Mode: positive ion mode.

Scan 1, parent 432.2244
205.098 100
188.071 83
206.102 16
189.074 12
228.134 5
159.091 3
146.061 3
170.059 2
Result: Tentatively CC(C)CC(NC(=O)C(N)CC(N)=O)C(=O)NC(Cc1c[nH]c2ccccc12)C(=O)O or a related isomer (C21H29N5O5, [M+H]+). Likely class: Polypeptides. Retention 1.0 min.
Structure candidates for C21H29N5O5 [M+H]+, most likely first: CC(C)CC(NC(=O)C(N)CC(N)=O)C(=O)NC(Cc1c[nH]c2ccccc12)C(=O)O, p=0.23 | CCC(C)C(NC(=O)C(N)CC(N)=O)C(=O)NC(Cc1c[nH]c2ccccc12)C(=O)O, p=0.07 | none of these, p=0.70
Peak formulas, by exact mass: 188.071 = C11H10NO2+ | 205.098 = C11H13N2O2+ | 228.134 = C10H18N3O3+

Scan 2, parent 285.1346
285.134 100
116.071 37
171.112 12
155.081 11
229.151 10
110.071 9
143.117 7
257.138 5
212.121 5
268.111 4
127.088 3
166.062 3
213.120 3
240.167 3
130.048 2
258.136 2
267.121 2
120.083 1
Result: Tentatively CYCLO(-HIS-PHE), O=C1NC(Cc2cnc[nH]2)C(=O)NC1Cc1ccccc1 or a related isomer (C15H16N4O2, [M+H]+). Retention 1.1 min.
Structure candidates, most likely first: CYCLO(-HIS-PHE), O=C1NC(Cc2cnc[nH]2)C(=O)NC1Cc1ccccc1 as [M+H]+, p=0.59 | Phe-his, NC(Cc1ccccc1)C(=O)NC(Cc1cnc[nH]1)C(=O)O as [M+H-H2O]+, p=0.03 | none of these, p=0.38
Peak formulas, by exact mass: 110.071 = C5H8N3+ | 116.071 = C5H10NO2+ | 127.088 = C6H11N2O+ | 155.081 = C7H11N2O2+ | 166.062 = C7H8N3O2+ | 257.138 = C14H17N4O+ loss of CO | 267.121 = C15H15N4O+ loss of H2O | 285.134 = precursor

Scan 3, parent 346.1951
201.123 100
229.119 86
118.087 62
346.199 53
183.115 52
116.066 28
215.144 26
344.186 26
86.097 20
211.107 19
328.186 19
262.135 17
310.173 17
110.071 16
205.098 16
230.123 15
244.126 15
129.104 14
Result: Tentatively Glu-Val-Val, CC(C)C(NC(=O)C(NC(=O)C(N)CCC(=O)O)C(C)C)C(=O)O or a related isomer (C15H27N3O6, [M+H]+). Retention 1.2 min.
Structure candidates for C15H27N3O6 [M+H]+, most likely first: Glu-Val-Val, CC(C)C(NC(=O)C(NC(=O)C(N)CCC(=O)O)C(C)C)C(=O)O, p=0.36 | none of these, p=0.64
Peak formulas, by exact mass: 86.097 = C5H12N+ | 110.071 = C5H8N3+ | 118.087 = C5H12NO2+ | 129.104 = C6H13N2O+ | 183.115 = C14H15+ | 201.123 = C9H17N2O3+ | 211.107 = C10H15N2O3+ | 229.119 = C10H17N2O4+ | 310.173 = C15H24N3O4+ loss of 2 H2O | 328.186 = C15H26N3O5+ loss of H2O | 346.199 = precursor

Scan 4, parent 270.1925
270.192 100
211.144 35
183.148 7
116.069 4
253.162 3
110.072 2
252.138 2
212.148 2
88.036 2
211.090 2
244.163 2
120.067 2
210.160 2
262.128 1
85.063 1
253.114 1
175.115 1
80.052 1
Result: Ion formula probably C12H24N5O2+. A better scan would help confirm this. Retention 1.0 min.
Structure candidates for C12H23N5O2 [M+H]+, most likely first: cyclo(L-Leu-Arg), CC(C)CC1NC(=O)C(CCCNC(=N)N)NC1=O, p=0.24 | CCC(C)C1NC(=O)C(CCCNC(=N)N)NC1=O (in silico), p=0.03 | none of these, p=0.73
Peak formulas, by exact mass: 110.072 = C5H8N3+ | 183.148 = C10H19N2O+ loss of C2H5N3O | 210.160 = C11H20N3O+ loss of CH4N2O | 211.144 = C11H19N2O2+ loss of CH5N3 | 270.192 = precursor

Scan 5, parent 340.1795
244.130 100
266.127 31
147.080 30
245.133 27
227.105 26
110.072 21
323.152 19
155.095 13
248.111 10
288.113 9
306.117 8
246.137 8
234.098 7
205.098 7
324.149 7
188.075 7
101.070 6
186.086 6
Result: Tentatively Alogliptin, Cn1c(=O)cc(N2CCCC(N)C2)n(Cc2ccccc2C#N)c1=O or a related isomer (C18H21N5O2, [M+H]+). A better scan would help confirm this. Retention 1.1 min.
Structure candidates for C18H21N5O2 [M+H]+, most likely first: Alogliptin, Cn1c(=O)cc(N2CCCC(N)C2)n(Cc2ccccc2C#N)c1=O, p=0.31 | none of these, p=0.69
Peak formulas, by exact mass: 101.070 = C4H9N2O+ | 110.072 = C5H8N3+ | 147.080 = C10H11O+ | 205.098 = C11H13N2O2+ | 227.105 = C15H15O2+ | 234.098 = C10H12N5O2+ | 248.111 = C11H14N5O2+ loss of C7H8 | 266.127 = C16H16N3O+ loss of C2H6N2O | 323.152 = C18H19N4O2+ loss of NH3

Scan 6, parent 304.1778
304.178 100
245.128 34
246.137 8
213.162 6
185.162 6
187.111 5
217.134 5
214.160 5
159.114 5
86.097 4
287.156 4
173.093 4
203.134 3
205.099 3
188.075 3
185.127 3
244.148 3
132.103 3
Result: Likely formula C15H21N5O2 ([M+H]+, ion C15H22N5O2+). Retention 1.1 min.
Structure candidates for C15H21N5O2 [M+H]+, most likely first: N=C(N)NCCCC1NC(=O)C(Cc2ccccc2)NC1=O, p=0.43 | none of these, p=0.57
Peak formulas, by exact mass: 86.097 = C5H12N+ | 132.103 = C6H14NO2+ | 159.114 = C7H15N2O2+ | 205.099 = C11H13N2O2+ loss of C4H9N3 | 217.134 = C13H17N2O+ loss of C2H5N3O | 245.128 = C14H17N2O2+ loss of CH5N3 | 246.137 = C12H16N5O+ loss of C3H6O | 304.178 = precursor

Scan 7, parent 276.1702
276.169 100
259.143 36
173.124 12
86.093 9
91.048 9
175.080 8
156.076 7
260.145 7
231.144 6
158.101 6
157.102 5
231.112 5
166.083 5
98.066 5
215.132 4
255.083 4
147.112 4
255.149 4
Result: Ion formula probably C15H22N3O2+. Retention 0.9 min.

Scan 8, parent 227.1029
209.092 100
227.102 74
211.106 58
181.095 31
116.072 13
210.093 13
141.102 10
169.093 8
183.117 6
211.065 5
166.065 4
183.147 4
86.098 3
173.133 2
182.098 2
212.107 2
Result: Ion formula probably C10H15N2O4+. Retention 0.9 min.
Structure candidates for C10H14N2O4 [M+H]+, most likely first: Cyclo(Pro-Glu), O=C(O)CCC1NC(=O)C2CCCN2C1=O, p=0.35 | none of these, p=0.65
Peak formulas, by exact mass: 116.072 = C5H10NO2+ | 141.102 = C7H13N2O+ loss of C3H2O3 | 209.092 = C10H13N2O3+ loss of H2O | 227.102 = precursor

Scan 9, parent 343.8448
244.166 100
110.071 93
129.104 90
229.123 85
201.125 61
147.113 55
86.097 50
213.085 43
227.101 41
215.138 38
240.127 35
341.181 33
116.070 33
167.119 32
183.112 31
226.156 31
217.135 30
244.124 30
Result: Small ions: 129.104 C6H13N2O+, 116.070 C5H10NO2+, 86.097 C5H12N+. Retention 1.1 min.

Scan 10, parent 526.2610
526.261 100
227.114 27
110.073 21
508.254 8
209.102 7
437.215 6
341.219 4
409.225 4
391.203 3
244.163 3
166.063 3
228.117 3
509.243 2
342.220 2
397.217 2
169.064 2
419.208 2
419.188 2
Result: Tentatively CC(C)CC(NC(=O)CNC(=O)C(N)CCC(=O)O)C(=O)NC(Cc1cnc[nH]1)C(=O)NC(C)C(=O)O or a related isomer (C22H35N7O8, [M+H]+). Likely class: Polypeptides. A better scan would help confirm this. Retention 1.0 min.
Structure candidates for C22H35N7O8 [M+H]+, most likely first: CC(C)CC(NC(=O)CNC(=O)C(N)CCC(=O)O)C(=O)NC(Cc1cnc[nH]1)C(=O)NC(C)C(=O)O, p=0.22 | CCC(C)C(NC(=O)CNC(=O)C(N)CCC(=O)O)C(=O)NC(Cc1cnc[nH]1)C(=O)NC(C)C(=O)O (in silico), p=0.03 | none of these, p=0.75
Peak formulas, by exact mass: 169.064 = C12H9O+ | 244.163 = C11H22N3O3+ | 391.203 = C17H31N2O8+ | 397.217 = C17H29N6O5+ | 409.225 = C16H33N4O8+ | 419.208 = C17H31N4O8+ | 437.215 = C19H29N6O6+ loss of C3H7NO2 | 508.254 = C22H34N7O7+ loss of H2O | 526.261 = precursor

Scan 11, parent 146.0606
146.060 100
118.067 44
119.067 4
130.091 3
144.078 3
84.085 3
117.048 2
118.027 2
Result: Ion formula probably C9H8NO+. A better scan would help confirm this. Retention 1.0 min.

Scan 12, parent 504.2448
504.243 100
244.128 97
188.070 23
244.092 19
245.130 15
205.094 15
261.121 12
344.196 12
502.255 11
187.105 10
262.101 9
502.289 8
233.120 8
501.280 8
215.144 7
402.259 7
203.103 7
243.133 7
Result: Likely formula C24H33N5O7 ([M+H]+, ion C24H34N5O7+). A better scan would help confirm this. Retention 1.2 min.
Structure candidates for C24H33N5O7 [M+H]+, most likely first: NC(=O)CCC(NC(=O)C1CCCN1C(=O)C(Cc1ccc(O)cc1)NC(=O)C1CCCN1)C(=O)O (in silico), p=0.13 | none of these, p=0.87
Peak formulas, by exact mass: 188.070 = C11H10NO2+ | 203.103 = C8H15N2O4+ | 205.094 = C6H13N4O4+ | 215.144 = C15H19O+ | 243.133 = C11H19N2O4+ | 244.092 = C9H14N3O5+ | 244.128 = C10H18N3O4+ | 262.101 = C9H16N3O6+ | 504.243 = precursor

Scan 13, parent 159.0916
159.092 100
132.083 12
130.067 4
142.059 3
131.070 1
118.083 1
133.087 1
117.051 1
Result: Composition C10H11N2+; not identified further. A better scan would help confirm this. Retention 1.1 min.

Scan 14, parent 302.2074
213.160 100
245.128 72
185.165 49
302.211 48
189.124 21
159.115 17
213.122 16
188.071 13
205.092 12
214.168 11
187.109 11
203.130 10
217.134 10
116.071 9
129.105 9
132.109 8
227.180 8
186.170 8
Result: Ion formula probably C14H28N3O4+. Retention 1.1 min.
Peak formulas, by exact mass: 116.071 = C5H10NO2+ | 159.115 = C12H15+ | 185.165 = C10H21N2O+ | 187.109 = C8H15N2O3+ | 189.124 = C8H17N2O3+ | 213.122 = C10H17N2O3+ loss of C4H11NO | 213.160 = C11H21N2O2+ loss of C3H7NO2 | 217.134 = C13H17N2O+ loss of CH11NO3 | 302.211 = precursor

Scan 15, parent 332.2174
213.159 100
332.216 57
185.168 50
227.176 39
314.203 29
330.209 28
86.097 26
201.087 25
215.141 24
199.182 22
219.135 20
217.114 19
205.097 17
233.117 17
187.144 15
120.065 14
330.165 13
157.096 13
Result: Likely formula C15H29N3O5 ([M+H]+, ion C15H30N3O5+). A better scan would help confirm this. Retention 1.2 min.
Structure candidates for C15H29N3O5 [M+H]+, most likely first: Leu-Val-Thr, CC(C)CC(N)C(=O)NC(C(=O)NC(C(=O)O)C(C)O)C(C)C, p=0.11 | Ile-Val-Thr, CCC(C)C(N)C(=O)NC(C(=O)NC(C(=O)O)C(C)O)C(C)C, p=0.06 | none of these, p=0.83
Peak formulas, by exact mass: 86.097 = C5H12N+ | 120.065 = C4H10NO3+ | 157.096 = C7H13N2O2+ | 187.144 = C9H19N2O2+ | 199.182 = C11H23N2O+ | 201.087 = C8H13N2O4+ | 213.159 = C11H21N2O2+ | 227.176 = C12H23N2O2+

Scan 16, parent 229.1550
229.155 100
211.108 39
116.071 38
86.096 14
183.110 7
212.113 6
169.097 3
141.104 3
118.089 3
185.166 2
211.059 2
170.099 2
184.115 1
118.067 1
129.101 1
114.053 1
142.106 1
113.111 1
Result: Ion formula probably C11H21N2O3+. Likely class: Carboxylic acids and derivatives. Retention 1.0 min.
Structure candidates for C11H20N2O3 [M+H]+, most likely first: H-Ile-Pro-OH, CCC(C)C(N)C(=O)N1CCCC1C(=O)O, p=0.13 | Leucylproline, CC(C)CC(N)C(=O)N1CCCC1C(=O)O, p=0.11 | none of these, p=0.76
Peak formulas, by exact mass: 86.096 = C5H12N+ | 116.071 = C5H10NO2+ | 169.097 = C8H13N2O2+ loss of C3H8O | 183.110 = C9H15N2O2+ loss of C2H6O | 185.166 = C10H21N2O+ loss of CO2 | 229.155 = precursor

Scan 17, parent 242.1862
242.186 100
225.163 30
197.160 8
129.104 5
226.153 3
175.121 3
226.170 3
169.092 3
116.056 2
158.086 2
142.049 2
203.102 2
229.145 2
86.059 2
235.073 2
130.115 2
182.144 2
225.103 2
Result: Ion formula probably C12H24N3O2+. A better scan would help confirm this. Retention 0.9 min.

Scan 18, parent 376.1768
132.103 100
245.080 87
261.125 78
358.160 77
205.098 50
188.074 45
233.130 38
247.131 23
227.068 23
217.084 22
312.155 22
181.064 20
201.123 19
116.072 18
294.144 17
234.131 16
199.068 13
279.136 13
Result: Small ions: 116.072 C5H10NO2+. Retention 1.1 min.

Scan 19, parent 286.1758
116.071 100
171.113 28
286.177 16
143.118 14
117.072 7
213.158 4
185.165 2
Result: Likely formula C13H23N3O4 ([M+H]+, ion C13H24N3O4+). A better scan would help confirm this. Retention 0.8 min.
Structure candidates for C13H23N3O4 [M+H]+, most likely first: Gly-Ile-Pro, CCC(C)C(NC(=O)CN)C(=O)N1CCCC1C(=O)O, p=0.10 | Ala-Val-Pro, CC(N)C(=O)NC(C(=O)N1CCCC1C(=O)O)C(C)C, p=0.09 | Val-Ala-Pro, CC(NC(=O)C(N)C(C)C)C(=O)N1CCCC1C(=O)O, p=0.08 | Gly-Leu-Pro, CC(C)CC(NC(=O)CN)C(=O)N1CCCC1C(=O)O, p=0.07 | none of these, p=0.66
Peak formulas, by exact mass: 116.071 = C5H10NO2+ | 143.118 = C7H15N2O+ | 171.113 = C8H15N2O2+ | 213.158 = C11H21N2O2+ loss of C2H3NO2 | 286.177 = precursor

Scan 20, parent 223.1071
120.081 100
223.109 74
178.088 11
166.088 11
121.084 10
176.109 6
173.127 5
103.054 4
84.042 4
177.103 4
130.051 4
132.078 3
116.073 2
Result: Likely formula C11H14N2O3 ([M+H]+, ion C11H15N2O3+). Likely class: Carboxylic acids and derivatives. Retention 0.8 min.
Structure candidates for C11H14N2O3 [M+H]+, most likely first: Glycyl-phenylalanine, NCC(=O)NC(Cc1ccccc1)C(=O)O, p=0.25 | 2-(methylcarbamoylamino)-3-phenylpropanoic acid, CNC(=O)NC(Cc1ccccc1)C(=O)O, p=0.06 | none of these, p=0.69
Peak formulas, by exact mass: 103.054 = C8H7+ | 120.081 = C8H10N+ | 166.088 = C9H12NO2+ loss of C2H3NO | 178.088 = C10H12NO2+ loss of CH3NO | 223.109 = precursor

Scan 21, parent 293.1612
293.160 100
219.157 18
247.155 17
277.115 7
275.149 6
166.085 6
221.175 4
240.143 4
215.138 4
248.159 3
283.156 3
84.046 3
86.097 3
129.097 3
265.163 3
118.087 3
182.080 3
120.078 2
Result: Ion formula probably C14H21N4O3+. Retention 1.2 min.
Peak formulas, by exact mass: 84.046 = C4H6NO+ | 86.097 = C5H12N+ | 118.087 = C5H12NO2+ | 120.078 = C3H10N3O2+ | 182.080 = C9H12NO3+ | 215.138 = C10H19N2O3+ loss of C4H2N2 | 221.175 = C12H21N4+ loss of C2O3 | 247.155 = C13H19N4O+ loss of CH2O2 | 265.163 = C13H21N4O2+ loss of CO | 275.149 = C14H19N4O2+ loss of H2O | 293.160 = precursor

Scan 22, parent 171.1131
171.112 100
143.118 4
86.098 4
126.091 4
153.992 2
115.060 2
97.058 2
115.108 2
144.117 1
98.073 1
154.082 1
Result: Ion formula probably C8H15N2O2+. May be an in-source fragment. Retention 1.2 min.

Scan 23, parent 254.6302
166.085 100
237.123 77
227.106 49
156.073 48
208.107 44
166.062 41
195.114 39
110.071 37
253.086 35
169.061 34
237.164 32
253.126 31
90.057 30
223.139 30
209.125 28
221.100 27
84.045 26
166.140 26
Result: No annotation. Retention 1.0 min.

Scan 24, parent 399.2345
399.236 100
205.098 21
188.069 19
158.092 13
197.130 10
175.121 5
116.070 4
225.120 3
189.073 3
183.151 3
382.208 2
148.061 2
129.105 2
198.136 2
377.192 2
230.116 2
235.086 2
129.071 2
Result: Neutral losses: NH3 to 382.208. Small ions: 116.070 C5H10NO2+. Retention 1.2 min.

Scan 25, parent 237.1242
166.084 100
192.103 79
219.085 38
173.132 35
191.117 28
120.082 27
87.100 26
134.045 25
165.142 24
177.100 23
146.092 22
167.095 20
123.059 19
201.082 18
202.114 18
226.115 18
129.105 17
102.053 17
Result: Neutral losses: CH3NO to 192.103. Small ions: 102.053 C4H8NO2+. Retention 1.1 min.

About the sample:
Sample origin: Staphylococcus epidermidis
Instrument: maXis
Study design: Staphylococcus strains isolated from healthy human skin were cultured and their extracts analysed by LC-MS/MS. The data were used to find non-ribosomal peptides (e.g. lugdunin) by matching spectra to genomes. Some extracts were cleaned with a phospholipid removal kit and others were not.
Sample metadata: material: bacterial culture supernatant extract; medium: Tryptic Soy Broth; setting: healthy human skin isolate; extract: methanol
Data set: Staphylococcus healthy skin isolates
Repository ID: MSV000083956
